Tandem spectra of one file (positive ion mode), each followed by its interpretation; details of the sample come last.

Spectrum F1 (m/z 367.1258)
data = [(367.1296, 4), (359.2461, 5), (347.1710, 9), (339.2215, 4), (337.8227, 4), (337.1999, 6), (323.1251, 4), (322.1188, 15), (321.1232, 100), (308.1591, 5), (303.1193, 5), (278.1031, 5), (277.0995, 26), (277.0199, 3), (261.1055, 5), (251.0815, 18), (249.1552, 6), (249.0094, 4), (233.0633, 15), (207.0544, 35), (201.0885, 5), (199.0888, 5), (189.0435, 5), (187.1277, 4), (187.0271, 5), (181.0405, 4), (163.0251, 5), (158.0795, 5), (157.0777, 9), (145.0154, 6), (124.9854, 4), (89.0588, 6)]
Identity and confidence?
Tentative composition C18H18F3N2O3+. A better scan would help confirm this. It comes off at 134 s.

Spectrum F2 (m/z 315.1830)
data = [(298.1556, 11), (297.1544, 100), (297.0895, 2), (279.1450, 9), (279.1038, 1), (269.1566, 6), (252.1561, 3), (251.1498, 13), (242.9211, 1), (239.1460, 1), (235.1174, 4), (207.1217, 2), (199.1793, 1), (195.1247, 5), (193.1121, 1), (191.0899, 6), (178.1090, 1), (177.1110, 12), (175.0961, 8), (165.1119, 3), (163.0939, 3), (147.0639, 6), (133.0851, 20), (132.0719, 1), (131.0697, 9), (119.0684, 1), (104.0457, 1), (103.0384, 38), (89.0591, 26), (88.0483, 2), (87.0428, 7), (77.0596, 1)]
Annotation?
Reads as magnesium adduct ion (MgC15H31O3S+). (p = 0.50). It comes off at 136 s.

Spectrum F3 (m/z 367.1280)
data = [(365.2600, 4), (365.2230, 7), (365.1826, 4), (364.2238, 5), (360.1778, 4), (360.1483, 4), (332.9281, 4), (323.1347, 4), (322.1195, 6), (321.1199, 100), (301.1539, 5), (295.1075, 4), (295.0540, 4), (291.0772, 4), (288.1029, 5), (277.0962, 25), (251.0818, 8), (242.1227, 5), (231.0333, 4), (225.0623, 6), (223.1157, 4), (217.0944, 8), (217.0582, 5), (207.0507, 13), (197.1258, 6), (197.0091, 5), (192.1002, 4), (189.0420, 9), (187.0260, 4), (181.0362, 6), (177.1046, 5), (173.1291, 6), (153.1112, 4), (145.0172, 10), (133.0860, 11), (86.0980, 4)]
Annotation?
Tentative composition C20H19N2O5+. A better scan would help confirm this. It comes off at 136 s.

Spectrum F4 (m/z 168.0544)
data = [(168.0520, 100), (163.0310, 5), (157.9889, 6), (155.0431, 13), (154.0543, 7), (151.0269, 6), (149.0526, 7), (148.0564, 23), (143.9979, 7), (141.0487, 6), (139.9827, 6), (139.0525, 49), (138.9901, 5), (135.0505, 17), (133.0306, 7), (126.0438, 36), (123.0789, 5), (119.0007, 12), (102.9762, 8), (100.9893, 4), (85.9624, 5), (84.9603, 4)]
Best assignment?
Losses from the precursor: NH3 to 151.0269, C2H2O to 126.0438. Formula: undetermined. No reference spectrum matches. It comes off at 137 s.

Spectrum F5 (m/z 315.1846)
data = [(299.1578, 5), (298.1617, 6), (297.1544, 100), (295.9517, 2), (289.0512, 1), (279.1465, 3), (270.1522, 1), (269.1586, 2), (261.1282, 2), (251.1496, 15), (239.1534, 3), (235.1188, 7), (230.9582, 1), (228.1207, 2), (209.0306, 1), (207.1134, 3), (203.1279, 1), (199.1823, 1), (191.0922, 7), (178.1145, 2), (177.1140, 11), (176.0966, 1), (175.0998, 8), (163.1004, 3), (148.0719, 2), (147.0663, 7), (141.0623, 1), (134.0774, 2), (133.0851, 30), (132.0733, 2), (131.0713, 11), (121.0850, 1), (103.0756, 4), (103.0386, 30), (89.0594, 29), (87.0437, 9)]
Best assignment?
Reads as magnesium adduct ion (MgC15H31O3S+). (p = 0.50). It comes off at 137 s.

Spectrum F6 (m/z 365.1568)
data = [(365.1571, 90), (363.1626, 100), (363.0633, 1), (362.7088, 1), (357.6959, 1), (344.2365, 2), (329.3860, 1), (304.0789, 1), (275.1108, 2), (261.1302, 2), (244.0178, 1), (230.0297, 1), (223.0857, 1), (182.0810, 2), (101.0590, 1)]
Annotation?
Tentative composition C14H30KO8+. This ion alone may not settle the call. It comes off at 144 s.

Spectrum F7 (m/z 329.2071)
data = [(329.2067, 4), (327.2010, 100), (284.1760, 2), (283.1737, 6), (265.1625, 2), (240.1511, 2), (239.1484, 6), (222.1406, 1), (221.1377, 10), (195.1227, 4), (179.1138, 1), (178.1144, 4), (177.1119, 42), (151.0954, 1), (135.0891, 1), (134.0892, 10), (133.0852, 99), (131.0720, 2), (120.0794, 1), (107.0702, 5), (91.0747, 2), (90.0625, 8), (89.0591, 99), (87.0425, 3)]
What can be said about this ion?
Small ions: 107.0702 C4H11O3+, 89.0591 C4H9O2+. Often a marker: 89.0591 (polyethylene glycol unit); isomers are possible. Formula: undetermined. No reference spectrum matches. It comes off at 144 s.

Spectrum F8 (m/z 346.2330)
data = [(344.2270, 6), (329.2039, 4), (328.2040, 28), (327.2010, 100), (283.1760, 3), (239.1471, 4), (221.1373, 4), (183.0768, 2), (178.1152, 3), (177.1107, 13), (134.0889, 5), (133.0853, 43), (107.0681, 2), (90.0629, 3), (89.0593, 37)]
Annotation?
Small ions: 133.0853 C6H13O3+, 89.0593 C4H9O2+. Often a marker: 133.0853 (polyethylene glycol unit), 89.0593 (polyethylene glycol unit); isomers are possible. Formula: undetermined. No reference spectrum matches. It comes off at 145 s.

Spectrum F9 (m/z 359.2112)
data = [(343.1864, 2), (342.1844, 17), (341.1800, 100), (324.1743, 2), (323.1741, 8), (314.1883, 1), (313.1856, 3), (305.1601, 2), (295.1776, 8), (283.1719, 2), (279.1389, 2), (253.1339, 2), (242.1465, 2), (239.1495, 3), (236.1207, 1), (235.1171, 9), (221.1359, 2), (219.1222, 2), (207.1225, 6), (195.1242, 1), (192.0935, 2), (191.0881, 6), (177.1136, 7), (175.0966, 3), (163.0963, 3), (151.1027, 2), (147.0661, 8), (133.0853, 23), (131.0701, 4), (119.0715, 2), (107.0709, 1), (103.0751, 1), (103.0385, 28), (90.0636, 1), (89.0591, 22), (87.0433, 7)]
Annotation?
Reads as magnesium adduct ion (MgC17H35O4S+). (p = 0.81). It comes off at 146 s.

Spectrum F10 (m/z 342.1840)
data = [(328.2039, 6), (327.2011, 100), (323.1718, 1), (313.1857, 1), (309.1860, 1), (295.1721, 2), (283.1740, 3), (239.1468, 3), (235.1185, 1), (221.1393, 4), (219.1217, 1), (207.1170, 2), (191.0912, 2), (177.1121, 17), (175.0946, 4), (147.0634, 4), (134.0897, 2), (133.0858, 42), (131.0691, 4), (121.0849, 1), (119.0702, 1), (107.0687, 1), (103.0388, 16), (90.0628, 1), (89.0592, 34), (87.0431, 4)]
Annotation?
Reads as magnesium adduct ion (MgC18H28N3S+). (p = 0.64). It comes off at 146 s.

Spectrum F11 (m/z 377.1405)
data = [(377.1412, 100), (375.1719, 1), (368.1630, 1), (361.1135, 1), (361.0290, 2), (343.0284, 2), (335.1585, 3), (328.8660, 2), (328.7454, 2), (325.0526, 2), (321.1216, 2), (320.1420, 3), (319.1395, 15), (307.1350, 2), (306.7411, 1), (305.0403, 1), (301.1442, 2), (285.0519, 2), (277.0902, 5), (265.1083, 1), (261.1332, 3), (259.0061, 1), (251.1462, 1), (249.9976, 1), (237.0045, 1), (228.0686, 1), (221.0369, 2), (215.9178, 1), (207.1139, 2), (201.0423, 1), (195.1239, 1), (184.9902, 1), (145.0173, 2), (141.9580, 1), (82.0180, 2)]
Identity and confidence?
Tentative composition C14H26NaO10+. A better scan would help confirm this. It comes off at 147 s.

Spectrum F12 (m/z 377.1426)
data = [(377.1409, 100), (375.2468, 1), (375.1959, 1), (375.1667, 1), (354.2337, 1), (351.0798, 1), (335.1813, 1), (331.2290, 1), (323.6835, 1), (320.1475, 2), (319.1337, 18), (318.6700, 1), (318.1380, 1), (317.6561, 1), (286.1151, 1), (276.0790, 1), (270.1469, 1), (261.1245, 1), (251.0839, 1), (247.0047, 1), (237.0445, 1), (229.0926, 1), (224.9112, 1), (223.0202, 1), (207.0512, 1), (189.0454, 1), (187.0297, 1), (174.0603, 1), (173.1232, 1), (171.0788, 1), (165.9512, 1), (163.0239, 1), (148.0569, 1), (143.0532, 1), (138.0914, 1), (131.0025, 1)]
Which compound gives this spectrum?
Tentative composition C14H26NaO10+. A better scan would help confirm this. It comes off at 147 s.

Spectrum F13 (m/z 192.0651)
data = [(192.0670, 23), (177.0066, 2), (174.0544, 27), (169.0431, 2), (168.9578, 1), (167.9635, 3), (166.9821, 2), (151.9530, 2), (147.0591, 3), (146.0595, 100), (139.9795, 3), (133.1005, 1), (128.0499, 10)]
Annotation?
Likely (2-oxo-2,3-dihydro-1H-indol-3-yl)acetic acid, O=C(O)CC1C(O)=Nc2ccccc21 (C10H9NO3, [M+H]+). (p = 0.78). It comes off at 151 s.
Annotated peaks: 192.0670: C10H10NO3+ precursor; 174.0544: C10H8NO2+ (H2O lost); 146.0595: C9H8NO+ (CH2O2 lost); 128.0499: C9H6N+ (CH2O2 + H2O lost)
Possible structures for C10H9NO3 [M+H]+ (probability): (2-oxo-2,3-dihydro-1H-indol-3-yl)acetic acid, O=C(O)CC1C(O)=Nc2ccccc21: 78%; 4-hydroxy-1,2-dihydroquinoline-2-carboxylic acid, O=C(O)C1C=C(O)c2ccccc2N1: 3%; none of these: 19%

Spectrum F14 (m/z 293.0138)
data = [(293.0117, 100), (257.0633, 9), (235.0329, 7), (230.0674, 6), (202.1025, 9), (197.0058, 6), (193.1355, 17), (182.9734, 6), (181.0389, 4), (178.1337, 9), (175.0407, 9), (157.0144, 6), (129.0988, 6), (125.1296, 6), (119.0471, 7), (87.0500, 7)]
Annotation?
Tentative composition C9H10N4NaO2S2+. A better scan would help confirm this. It comes off at 155 s.

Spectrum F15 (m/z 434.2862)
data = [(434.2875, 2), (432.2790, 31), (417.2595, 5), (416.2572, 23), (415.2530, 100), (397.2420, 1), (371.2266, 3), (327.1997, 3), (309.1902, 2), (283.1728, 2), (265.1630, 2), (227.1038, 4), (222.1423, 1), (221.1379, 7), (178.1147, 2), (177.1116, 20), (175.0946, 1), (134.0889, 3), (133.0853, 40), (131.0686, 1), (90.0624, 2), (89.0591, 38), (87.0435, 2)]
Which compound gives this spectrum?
[M+NH4]+ of C18H38O10; best candidate, uncertain: Nonaethylene glycol, OCCOCCOCCOCCOCCOCCOCCOCCOCCO. What was isolated is the M+2 isotope of that ion. (p = 0.61). It comes off at 160 s.

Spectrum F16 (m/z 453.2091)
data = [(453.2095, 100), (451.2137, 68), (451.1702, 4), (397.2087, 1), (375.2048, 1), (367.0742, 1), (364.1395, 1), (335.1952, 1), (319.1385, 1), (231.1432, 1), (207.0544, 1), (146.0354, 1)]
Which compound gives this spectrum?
The ion is C18H38KO10+. This ion alone may not settle the call. It comes off at 160 s.

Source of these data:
Sample origin: Homo sapiens
Instrument: maXis impact HD
Preparation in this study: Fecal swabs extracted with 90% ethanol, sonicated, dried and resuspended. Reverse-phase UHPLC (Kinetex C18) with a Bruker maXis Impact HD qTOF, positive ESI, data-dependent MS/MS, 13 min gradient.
Material: stool (fecal swab)
Extract: 90% ethanol-water
Method: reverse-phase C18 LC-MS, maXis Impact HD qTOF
Title: American Gut Phase 1 - Metabolomics
